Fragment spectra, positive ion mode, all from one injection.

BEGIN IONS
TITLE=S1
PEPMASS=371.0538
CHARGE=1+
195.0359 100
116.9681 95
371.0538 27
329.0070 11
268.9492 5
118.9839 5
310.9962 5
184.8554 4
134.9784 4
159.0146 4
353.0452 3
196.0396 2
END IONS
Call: Likely metal adduct ion. RT 1014 s.

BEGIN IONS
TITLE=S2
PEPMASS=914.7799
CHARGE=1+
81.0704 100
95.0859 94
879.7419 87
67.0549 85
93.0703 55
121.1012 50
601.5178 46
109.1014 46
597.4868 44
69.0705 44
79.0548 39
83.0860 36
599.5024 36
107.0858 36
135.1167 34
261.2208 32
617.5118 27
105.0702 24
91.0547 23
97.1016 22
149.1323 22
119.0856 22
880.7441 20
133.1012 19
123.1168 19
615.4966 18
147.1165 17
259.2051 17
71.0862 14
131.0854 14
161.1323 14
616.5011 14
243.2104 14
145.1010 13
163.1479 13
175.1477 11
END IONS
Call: Tentative composition C57H104NO7+. RT 1013 s.

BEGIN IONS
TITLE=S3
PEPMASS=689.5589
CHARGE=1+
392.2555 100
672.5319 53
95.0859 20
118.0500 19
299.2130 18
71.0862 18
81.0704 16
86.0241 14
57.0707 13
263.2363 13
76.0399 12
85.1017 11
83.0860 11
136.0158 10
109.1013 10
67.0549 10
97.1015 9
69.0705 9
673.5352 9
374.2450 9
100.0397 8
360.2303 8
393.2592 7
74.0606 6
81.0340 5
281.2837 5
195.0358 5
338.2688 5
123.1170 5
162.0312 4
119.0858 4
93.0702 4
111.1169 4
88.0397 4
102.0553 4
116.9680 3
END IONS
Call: Low-mass fragments fit 118.0500 C4H8NO3+, 95.0859 C7H11+, 86.0241 C3H4NO2+, 81.0704 C6H9+, 71.0862 C5H11+. Formula candidates: C40H73N4O5+ (score 0.34, explains 92%). RT 1008 s.

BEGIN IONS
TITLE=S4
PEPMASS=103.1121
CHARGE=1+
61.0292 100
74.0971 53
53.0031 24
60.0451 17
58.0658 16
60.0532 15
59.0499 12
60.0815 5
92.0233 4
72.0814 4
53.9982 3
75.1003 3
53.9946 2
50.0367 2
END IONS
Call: Low-mass fragments fit 74.0971 C4H12N+, 58.0658 C3H8N+. RT 1009 s.

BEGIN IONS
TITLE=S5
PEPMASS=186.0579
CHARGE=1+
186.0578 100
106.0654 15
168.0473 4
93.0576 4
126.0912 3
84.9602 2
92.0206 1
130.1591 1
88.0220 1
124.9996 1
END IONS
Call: Neutral losses: H2O to 168.0473. Tentative composition C8H12NO2S+. RT 1016 s.

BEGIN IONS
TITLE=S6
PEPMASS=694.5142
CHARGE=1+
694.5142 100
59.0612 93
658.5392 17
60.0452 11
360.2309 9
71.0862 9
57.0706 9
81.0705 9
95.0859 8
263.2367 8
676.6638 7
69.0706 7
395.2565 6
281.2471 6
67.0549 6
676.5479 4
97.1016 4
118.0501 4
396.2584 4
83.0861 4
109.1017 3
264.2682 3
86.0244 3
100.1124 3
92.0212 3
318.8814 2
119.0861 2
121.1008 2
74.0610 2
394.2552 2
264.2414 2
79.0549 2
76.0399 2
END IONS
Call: Neutral losses: HCl to 658.5392. Low-mass fragments fit 95.0859 C7H11+, 81.0705 C6H9+, 71.0862 C5H11+, 69.0706 C5H9+, 67.0549 C5H7+. RT 1010 s.

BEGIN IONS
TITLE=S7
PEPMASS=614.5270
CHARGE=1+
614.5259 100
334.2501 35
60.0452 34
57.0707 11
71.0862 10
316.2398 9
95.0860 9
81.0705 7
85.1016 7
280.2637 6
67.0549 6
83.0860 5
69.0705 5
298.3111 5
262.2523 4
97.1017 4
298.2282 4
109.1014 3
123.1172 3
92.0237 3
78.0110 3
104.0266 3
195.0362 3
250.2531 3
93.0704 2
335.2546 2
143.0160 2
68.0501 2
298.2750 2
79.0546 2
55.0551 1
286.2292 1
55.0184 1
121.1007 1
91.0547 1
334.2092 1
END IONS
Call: Low-mass fragments fit 95.0860 C7H11+, 85.1016 C6H13+, 81.0705 C6H9+, 71.0862 C5H11+, 67.0549 C5H7+. RT 1012 s.

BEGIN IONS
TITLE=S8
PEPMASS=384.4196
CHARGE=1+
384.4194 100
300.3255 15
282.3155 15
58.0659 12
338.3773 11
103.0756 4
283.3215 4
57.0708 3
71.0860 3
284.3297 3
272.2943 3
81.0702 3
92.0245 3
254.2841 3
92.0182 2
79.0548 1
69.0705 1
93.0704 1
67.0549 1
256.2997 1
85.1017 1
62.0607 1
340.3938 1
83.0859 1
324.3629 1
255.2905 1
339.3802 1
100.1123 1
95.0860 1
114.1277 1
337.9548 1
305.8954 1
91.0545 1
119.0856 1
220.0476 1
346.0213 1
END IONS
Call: Composition C25H54NO+; not identified further. RT 1009 s.

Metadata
Sample origin: Homo sapiens
Instrument: Q-Exactive MS
Study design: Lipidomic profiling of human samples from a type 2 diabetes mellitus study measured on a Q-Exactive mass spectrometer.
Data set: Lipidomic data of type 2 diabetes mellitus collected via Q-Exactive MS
